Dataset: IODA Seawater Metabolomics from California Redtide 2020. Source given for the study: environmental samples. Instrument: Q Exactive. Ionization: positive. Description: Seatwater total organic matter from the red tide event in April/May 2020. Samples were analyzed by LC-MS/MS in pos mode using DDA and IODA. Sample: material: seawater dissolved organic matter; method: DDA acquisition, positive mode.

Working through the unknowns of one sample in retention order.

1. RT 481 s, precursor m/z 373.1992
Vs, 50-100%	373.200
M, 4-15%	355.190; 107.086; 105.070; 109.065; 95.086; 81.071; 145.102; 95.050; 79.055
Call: Ion formula probably C22H29O5+. A better scan would help confirm this. Estimated probability 0.86.
Peak formulas, by exact mass: m/z 79.055 C6H7+; m/z 81.071 C6H9+; m/z 95.050 C6H7O+; m/z 95.086 C7H11+; m/z 105.070 C8H9+; m/z 107.086 C8H11+; m/z 109.065 C7H9O+; m/z 355.190 C22H27O4+ (loss of H2O); m/z 373.200 precursor
Structure candidates for C22H28O5 [M+H]+, most likely first: meprednisone, CC1CC2C3CCC4=CC(=O)C=CC4(C)C3C(=O)CC2(C)C1(O)C(=O)CO 10%; something else 90%

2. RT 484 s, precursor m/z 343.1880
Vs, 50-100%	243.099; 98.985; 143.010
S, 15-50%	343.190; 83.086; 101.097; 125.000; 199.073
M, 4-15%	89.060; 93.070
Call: [M+H]+ of C14H31O7P; best candidate, uncertain: bis(2-butoxyethyl) 2-hydroxyethyl phosphate, CCCCOCCOP(=O)(OCCO)OCCOCCCC. Estimated probability 0.61.
Peak formulas, by exact mass: m/z 83.086 C6H11+; m/z 89.060 C4H9O2+; m/z 93.070 C7H9+; m/z 98.985 H4O4P+; m/z 101.097 C6H13O+; m/z 125.000 C2H6O4P+; m/z 143.010 C2H8O5P+; m/z 199.073 C6H16O5P+ (loss of C8H16O2); m/z 243.099 C8H20O6P+ (loss of C6H12O); m/z 343.190 precursor
Structure candidates for C14H31O7P [M+H]+, most likely first: bis(2-butoxyethyl) 2-hydroxyethyl phosphate, CCCCOCCOP(=O)(OCCO)OCCOCCCC 61%; CCCCOCCOCCOP(=O)(O)OCCOCCCC (in silico) 5%; something else 34%

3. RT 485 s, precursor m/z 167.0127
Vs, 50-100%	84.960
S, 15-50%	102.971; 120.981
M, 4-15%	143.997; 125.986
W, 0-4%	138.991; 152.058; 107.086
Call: Likely inorganic or metal-containing ion. Estimated probability 0.80.

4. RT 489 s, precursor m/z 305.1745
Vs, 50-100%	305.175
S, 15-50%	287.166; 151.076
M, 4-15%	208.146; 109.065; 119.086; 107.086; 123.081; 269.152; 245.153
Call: The ion is C18H25O4+. Estimated probability 1.00.
Peak formulas, by exact mass: m/z 107.086 C8H11+ (loss of C10H14O4); m/z 109.065 C7H9O+ (loss of C11H16O3); m/z 119.086 C9H11+ (loss of C9H14O4); m/z 151.076 C9H11O2+ (loss of C9H14O2); m/z 208.146 C13H20O2+•; m/z 245.153 C16H21O2+ (loss of C2H4O2); m/z 305.175 precursor

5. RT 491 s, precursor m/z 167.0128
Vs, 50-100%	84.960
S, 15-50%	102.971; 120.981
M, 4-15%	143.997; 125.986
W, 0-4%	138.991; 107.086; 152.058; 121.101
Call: Likely inorganic or metal-containing ion. Estimated probability 0.80.

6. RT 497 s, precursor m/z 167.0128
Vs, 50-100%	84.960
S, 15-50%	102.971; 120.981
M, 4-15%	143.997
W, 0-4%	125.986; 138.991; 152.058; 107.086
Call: Likely inorganic or metal-containing ion. Estimated probability 0.80.

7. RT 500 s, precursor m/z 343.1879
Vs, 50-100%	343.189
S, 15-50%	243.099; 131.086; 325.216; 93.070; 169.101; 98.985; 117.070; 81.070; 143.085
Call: Ion C19H28NaO4+, likely [M+Na]+ of C19H28O4; structure open. Another ion of the same compound would help confirm this. Estimated probability 0.76.
Peak formulas, by exact mass: m/z 81.070 C6H9+; m/z 93.070 C7H9+; m/z 117.070 C9H9+; m/z 131.086 C10H11+; m/z 143.085 C11H11+; m/z 169.101 C13H13+ (loss of C6H15NaO4); m/z 243.099 C13H16NaO3+ (loss of C6H12O); m/z 343.189 precursor

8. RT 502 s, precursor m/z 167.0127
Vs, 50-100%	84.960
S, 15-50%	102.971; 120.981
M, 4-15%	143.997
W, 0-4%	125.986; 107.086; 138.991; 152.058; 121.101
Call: Likely inorganic or metal-containing ion. Estimated probability 0.80.

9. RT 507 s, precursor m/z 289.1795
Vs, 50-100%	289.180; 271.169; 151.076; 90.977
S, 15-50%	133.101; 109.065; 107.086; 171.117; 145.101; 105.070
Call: Ion C18H25O3+, likely [M+H]+ of C18H24O3; structure open. A better scan would help confirm this. Estimated probability 0.78.
Peak formulas, by exact mass: m/z 105.070 C8H9+ (loss of C10H16O3); m/z 107.086 C8H11+ (loss of C10H14O3); m/z 109.065 C7H9O+ (loss of C11H16O2); m/z 151.076 C9H11O2+ (loss of C9H14O); m/z 171.117 C13H15+ (loss of C5H10O3); m/z 271.169 C18H23O2+ (loss of H2O); m/z 289.180 precursor

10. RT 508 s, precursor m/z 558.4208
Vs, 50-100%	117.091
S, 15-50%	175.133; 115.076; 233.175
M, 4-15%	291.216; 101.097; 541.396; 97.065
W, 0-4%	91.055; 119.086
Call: [M+NH4]+ of C27H56O10; best candidate, uncertain: PPG (9), CC(O)COC(C)COC(C)COC(C)COC(C)COC(C)COC(C)COC(C)COC(C)CO. Estimated probability 0.66.
Peak formulas, by exact mass: m/z 97.065 C6H9O+; m/z 101.097 C6H13O+; m/z 115.076 C6H11O2+; m/z 117.091 C6H13O2+; m/z 175.133 C9H19O3+; m/z 233.175 C12H25O4+; m/z 291.216 C15H31O5+; m/z 541.396 C27H57O10+ (loss of NH3)
Structure candidates for C27H56O10 [M+NH4]+, most likely first: PPG (9), CC(O)COC(C)COC(C)COC(C)COC(C)COC(C)COC(C)COC(C)COC(C)CO 66%; something else 34%

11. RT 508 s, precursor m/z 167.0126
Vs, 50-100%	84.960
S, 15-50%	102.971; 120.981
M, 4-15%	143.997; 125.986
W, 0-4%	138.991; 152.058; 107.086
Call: Likely inorganic or metal-containing ion. Estimated probability 0.80.

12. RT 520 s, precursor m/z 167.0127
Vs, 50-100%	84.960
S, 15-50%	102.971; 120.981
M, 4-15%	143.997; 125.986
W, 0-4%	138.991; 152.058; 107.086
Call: Likely inorganic or metal-containing ion. Estimated probability 0.80.

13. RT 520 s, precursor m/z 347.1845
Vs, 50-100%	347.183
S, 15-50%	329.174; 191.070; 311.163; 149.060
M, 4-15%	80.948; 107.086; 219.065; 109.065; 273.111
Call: Losses from the precursor: H2O to 329.174, 2 H2O to 311.163. Small ions: 109.065 C7H9O+, 107.086 C8H11+.

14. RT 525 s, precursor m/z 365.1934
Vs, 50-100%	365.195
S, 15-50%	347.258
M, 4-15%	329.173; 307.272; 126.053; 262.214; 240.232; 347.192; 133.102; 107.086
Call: The ion is C18H30NaO6+. A better scan would help confirm this.

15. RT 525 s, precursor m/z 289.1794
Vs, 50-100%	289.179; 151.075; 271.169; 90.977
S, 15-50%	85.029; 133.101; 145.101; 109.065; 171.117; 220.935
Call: The ion is C18H25O3+. A better scan would help confirm this. Estimated probability 0.98.
Peak formulas, by exact mass: m/z 85.029 C4H5O2+; m/z 109.065 C7H9O+ (loss of C11H16O2); m/z 151.075 C9H11O2+ (loss of C9H14O); m/z 171.117 C13H15+ (loss of C5H10O3); m/z 271.169 C18H23O2+ (loss of H2O); m/z 289.179 precursor

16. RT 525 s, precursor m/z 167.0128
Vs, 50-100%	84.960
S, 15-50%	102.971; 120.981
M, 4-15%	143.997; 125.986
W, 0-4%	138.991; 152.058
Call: Likely inorganic or metal-containing ion. Estimated probability 0.80.

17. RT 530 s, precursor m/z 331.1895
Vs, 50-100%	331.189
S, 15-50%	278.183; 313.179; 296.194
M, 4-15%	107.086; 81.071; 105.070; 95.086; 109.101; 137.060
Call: Losses from the precursor: H2O to 313.179. Small ions: 137.060 C8H9O2+, 109.101 C8H13+, 107.086 C8H11+, 105.070 C8H9+, 95.086 C7H11+, 81.071 C6H9+.

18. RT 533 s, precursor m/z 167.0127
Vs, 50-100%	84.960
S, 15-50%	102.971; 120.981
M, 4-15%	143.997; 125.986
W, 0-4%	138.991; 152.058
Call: Likely inorganic or metal-containing ion. Estimated probability 0.80.

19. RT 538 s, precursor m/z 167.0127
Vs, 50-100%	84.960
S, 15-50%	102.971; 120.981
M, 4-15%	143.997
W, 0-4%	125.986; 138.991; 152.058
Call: Likely inorganic or metal-containing ion. Estimated probability 0.80.

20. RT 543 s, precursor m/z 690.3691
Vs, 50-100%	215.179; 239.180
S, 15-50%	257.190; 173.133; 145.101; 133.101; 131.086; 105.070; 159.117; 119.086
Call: Ion formula probably C33H56NO14+.
Peak formulas, by exact mass: m/z 105.070 C8H9+; m/z 119.086 C9H11+; m/z 131.086 C10H11+; m/z 159.117 C12H15+; m/z 173.133 C13H17+; m/z 215.179 C16H23+; m/z 239.180 C18H23+; m/z 257.190 C18H25O+

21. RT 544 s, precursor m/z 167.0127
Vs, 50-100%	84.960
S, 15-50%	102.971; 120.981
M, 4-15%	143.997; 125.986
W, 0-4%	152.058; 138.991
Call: Likely inorganic or metal-containing ion. Estimated probability 0.80.

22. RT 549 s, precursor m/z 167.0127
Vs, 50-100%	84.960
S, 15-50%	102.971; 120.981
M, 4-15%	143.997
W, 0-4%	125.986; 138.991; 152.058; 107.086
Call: Likely inorganic or metal-containing ion. Estimated probability 0.80.

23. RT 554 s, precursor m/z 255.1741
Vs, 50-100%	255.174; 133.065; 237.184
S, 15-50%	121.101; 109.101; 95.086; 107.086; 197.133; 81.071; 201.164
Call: Ion formula probably C18H23O+. Estimated probability 0.89.
Peak formulas, by exact mass: m/z 81.071 C6H9+ (loss of C12H14O); m/z 95.086 C7H11+ (loss of C11H12O); m/z 107.086 C8H11+ (loss of C10H12O); m/z 109.101 C8H13+ (loss of C10H10O); m/z 133.065 C9H9O+ (loss of C9H14); m/z 197.133 C15H17+ (loss of C3H6O); m/z 201.164 C15H21+ (loss of C3H2O); m/z 255.174 precursor

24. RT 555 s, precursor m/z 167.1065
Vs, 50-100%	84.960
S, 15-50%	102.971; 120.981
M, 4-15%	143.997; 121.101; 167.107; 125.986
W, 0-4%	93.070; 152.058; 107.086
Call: Ion formula probably C10H15O2+. Much of the strong signal is not assigned to this ion.

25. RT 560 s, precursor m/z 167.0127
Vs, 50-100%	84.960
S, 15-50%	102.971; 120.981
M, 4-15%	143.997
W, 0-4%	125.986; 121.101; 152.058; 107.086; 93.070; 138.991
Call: Likely inorganic or metal-containing ion. Estimated probability 0.80.

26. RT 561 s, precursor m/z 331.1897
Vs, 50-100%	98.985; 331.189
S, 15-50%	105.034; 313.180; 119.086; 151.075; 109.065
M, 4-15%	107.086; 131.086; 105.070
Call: Losses from the precursor: H2O to 313.180. Small ions: 131.086 C10H11+, 119.086 C9H11+, 109.065 C7H9O+, 107.086 C8H11+, 105.070 C8H9+.

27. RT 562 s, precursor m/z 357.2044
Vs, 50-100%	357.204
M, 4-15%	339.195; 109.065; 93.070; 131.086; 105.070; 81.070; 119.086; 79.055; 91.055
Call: Losses from the precursor: H2O to 339.195. Small ions: 131.086 C10H11+, 119.086 C9H11+, 109.065 C7H9O+, 105.070 C8H9+, 93.070 C7H9+, 91.055 C7H7+, 81.070 C6H9+.

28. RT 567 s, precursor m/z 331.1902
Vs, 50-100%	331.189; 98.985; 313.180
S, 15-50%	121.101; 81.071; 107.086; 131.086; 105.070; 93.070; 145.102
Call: The ion is C20H27O4+. Estimated probability 0.99.
Peak formulas, by exact mass: m/z 81.071 C6H9+; m/z 93.070 C7H9+; m/z 105.070 C8H9+; m/z 107.086 C8H11+; m/z 131.086 C10H11+; m/z 313.180 C20H25O3+ (loss of H2O); m/z 331.189 precursor

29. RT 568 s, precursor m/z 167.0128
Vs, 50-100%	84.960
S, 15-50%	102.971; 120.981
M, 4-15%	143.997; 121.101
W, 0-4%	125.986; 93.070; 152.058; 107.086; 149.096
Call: Likely inorganic or metal-containing ion. Estimated probability 0.80.

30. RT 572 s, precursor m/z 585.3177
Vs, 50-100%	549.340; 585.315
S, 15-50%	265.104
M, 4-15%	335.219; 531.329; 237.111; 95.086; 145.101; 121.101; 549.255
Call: Small ions: 95.086 C7H11+.
